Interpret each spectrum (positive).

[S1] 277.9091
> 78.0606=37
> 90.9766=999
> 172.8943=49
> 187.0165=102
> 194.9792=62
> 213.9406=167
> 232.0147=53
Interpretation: Reads as inorganic or metal-containing ion. It comes off at 12.0 min.

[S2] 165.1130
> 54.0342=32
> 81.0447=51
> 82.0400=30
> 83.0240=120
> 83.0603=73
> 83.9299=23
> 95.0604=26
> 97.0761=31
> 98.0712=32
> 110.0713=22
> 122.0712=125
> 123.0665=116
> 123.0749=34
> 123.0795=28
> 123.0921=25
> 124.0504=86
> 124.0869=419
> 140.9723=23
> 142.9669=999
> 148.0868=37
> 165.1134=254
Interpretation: Tentative composition C8H13N4+. Some main peaks are unassigned, so the spectrum may be mixed. It comes off at 10.6 min.

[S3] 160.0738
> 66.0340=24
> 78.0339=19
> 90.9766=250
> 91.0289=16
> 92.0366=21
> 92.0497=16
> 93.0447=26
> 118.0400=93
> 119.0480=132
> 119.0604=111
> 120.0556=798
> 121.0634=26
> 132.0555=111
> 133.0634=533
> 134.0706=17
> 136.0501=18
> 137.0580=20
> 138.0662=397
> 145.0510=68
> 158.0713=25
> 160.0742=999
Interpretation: Neutral losses: HCN to 133.0634. Small ions: 145.0510 C7H5N4+, 132.0555 C7H6N3+, 120.0556 C6H6N3+, 119.0604 C7H7N2+, 118.0400 C6H4N3+. Formula: undetermined. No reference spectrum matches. It comes off at 11.7 min.

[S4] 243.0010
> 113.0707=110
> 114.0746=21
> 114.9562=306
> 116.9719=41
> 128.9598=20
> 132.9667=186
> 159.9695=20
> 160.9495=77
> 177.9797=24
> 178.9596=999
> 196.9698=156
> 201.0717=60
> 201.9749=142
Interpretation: Reads as inorganic or metal-containing ion. It comes off at 12.2 min.

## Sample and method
Organism: Ceratotherium simum
Acquired on: Q Exactive
Run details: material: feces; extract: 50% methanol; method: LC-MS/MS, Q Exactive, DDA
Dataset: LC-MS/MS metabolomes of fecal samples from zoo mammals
Keywords: Feces
Accession: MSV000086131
